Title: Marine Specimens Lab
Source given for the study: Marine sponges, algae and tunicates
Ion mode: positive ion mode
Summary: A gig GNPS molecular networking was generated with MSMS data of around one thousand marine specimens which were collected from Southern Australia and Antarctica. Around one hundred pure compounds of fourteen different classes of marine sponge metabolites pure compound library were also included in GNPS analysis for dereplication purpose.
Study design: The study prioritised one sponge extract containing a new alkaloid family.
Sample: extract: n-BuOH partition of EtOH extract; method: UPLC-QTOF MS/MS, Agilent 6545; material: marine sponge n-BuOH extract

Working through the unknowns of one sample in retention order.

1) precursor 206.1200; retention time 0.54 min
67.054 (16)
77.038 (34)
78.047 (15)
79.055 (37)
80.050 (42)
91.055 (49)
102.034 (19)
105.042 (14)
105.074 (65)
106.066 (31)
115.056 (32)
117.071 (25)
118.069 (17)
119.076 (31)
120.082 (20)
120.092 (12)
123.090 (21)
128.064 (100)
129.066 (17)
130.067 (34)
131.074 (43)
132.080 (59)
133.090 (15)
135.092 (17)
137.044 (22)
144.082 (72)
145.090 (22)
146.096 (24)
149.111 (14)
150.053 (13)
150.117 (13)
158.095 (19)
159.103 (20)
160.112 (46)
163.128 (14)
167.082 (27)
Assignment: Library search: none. No confident formula. Low-mass fragments fit 144.082 C10H10N+, 120.082 C8H10N+, 91.055 C7H7+, 79.055 C6H7+. Commonly read as 120.082 (phenylalanine immonium), 91.055 (benzyl or tropylium), though other structures fit.

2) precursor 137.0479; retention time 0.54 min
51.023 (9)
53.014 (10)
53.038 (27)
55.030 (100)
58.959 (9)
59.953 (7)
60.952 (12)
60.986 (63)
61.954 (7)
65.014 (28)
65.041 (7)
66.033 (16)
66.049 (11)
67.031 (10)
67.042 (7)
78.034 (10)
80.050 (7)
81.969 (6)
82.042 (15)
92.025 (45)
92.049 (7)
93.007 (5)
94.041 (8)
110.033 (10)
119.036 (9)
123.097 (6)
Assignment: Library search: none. No confident formula. Low-mass fragments fit 92.049 C6H6N+, 80.050 C5H6N+, 78.034 C5H4N+, 55.030 C2H3N2+, 53.014 C2HN2+.

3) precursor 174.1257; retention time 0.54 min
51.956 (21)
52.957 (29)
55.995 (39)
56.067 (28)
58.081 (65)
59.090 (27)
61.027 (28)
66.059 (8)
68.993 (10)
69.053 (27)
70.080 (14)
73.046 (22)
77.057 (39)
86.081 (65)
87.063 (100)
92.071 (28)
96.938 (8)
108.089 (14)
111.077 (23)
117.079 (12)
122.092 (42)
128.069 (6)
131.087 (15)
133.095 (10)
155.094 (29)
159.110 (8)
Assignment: The ion is C12H16N+. This scan alone may not settle the call. Some main peaks are unassigned, so the spectrum may be mixed.

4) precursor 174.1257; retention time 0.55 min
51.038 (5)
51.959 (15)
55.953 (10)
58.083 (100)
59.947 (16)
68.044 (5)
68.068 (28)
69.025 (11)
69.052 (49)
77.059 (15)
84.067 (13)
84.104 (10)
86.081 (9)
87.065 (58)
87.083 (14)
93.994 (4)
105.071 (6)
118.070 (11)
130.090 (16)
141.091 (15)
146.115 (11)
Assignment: The ion is C12H16N+. This scan alone may not settle the call. Some main peaks are unassigned, so the spectrum may be mixed.

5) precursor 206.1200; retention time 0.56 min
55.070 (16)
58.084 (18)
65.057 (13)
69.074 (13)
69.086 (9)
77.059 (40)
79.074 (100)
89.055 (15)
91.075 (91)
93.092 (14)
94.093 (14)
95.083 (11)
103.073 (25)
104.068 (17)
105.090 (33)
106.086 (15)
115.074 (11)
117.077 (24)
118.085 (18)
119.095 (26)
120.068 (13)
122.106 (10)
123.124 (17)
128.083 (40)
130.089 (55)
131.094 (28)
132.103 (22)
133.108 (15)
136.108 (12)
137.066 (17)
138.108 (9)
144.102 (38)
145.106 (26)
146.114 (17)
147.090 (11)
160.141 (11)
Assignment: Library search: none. No confident formula. Low-mass fragments fit 118.085 C5H12NO2+, 106.086 C4H12NO2+, 105.090 C5H13O2+, 91.075 C4H11O2+, 77.059 C3H9O2+.

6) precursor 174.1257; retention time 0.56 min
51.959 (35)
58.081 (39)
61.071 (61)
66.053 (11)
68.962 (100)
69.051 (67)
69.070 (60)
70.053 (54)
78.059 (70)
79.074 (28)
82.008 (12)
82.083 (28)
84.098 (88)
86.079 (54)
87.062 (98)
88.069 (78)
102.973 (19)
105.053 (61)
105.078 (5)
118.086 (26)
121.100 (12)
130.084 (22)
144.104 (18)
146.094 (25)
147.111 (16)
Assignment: Ion formula probably C12H16N+. This scan alone may not settle the call. Some main peaks are unassigned, so the spectrum may be mixed.

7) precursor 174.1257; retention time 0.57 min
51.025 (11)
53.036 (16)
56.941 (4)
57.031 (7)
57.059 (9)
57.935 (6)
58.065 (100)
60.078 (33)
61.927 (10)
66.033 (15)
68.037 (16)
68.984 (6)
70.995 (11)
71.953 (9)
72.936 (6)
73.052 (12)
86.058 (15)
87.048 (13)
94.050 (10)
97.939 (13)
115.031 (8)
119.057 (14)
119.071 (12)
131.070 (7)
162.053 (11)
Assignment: Ion formula probably C12H16N+. This scan alone may not settle the call. Some main peaks are unassigned, so the spectrum may be mixed.

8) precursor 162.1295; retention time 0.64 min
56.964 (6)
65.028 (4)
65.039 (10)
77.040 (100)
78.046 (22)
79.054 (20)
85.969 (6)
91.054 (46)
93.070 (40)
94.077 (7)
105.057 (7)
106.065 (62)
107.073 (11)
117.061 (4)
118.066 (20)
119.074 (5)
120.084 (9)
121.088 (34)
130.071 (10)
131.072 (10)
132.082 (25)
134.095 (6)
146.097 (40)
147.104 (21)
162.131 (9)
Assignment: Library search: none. No confident formula. Low-mass fragments fit 146.097 C10H12N+, 93.070 C7H9+, 79.054 C6H7+, 65.039 C5H5+.
